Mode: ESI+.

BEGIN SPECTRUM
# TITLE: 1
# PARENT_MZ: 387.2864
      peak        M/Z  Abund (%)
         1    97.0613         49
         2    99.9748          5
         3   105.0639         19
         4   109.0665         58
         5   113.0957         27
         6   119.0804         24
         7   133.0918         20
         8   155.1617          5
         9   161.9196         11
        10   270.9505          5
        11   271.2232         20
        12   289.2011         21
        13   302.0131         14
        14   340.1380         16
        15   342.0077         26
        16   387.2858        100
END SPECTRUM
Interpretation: Ion formula probably C25H39O3+. Much of the strong signal is not assigned to this ion. Retention 2.7 min.

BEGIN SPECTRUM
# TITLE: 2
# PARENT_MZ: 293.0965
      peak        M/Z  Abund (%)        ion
         1    99.0046          2
         2   101.0427          6
         3   102.0519         19
         4   104.0669          2
         5   114.0516         54
         6   116.0719          3
         7   132.0643        100 C5H10NO3+
         8   133.0671          6
         9   134.0369          3
        10   160.0619         58 C9H8N2O+•
        11   161.0656          6
        12   293.0969         29 C10H17N2O8+ (precursor)
END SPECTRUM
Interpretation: Likely EDTA, O=C(O)CN(CCN(CC(=O)O)CC(=O)O)CC(=O)O (C10H16N2O8, [M+H]+). Class: Carboxylic acids and derivatives. This scan alone may not settle the call. Retention 2.7 min.
Candidates for C10H16N2O8 [M+H]+, with the chance of each: EDTA, O=C(O)CN(CCN(CC(=O)O)CC(=O)O)CC(=O)O, p=0.87 | not listed, p=0.13

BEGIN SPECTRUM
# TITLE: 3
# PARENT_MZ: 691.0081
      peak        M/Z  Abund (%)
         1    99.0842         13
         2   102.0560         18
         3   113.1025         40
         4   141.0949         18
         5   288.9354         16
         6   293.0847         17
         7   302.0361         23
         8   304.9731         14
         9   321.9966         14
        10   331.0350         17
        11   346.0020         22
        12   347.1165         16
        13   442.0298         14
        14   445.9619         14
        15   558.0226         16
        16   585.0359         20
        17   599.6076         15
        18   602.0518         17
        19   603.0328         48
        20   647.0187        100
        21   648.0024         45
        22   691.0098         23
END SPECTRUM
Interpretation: Mass differences fit HNCO to 648.0024, CO2 to 647.0187. Retention 2.9 min.

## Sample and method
Source: Homo sapiens
Mass spectrometer: micrOTOF-Q II
Study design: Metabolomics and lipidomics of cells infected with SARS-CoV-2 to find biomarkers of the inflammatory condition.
Method: HPLC-MS, micrOTOF-Q II
Project: Study on the metabolomics and lipidomics approach of cells infected by SARS-CoV-2 virus (Brazil)
Tags: mass spectrometry, metabolomics, lipidomics, SARS-CoV-2
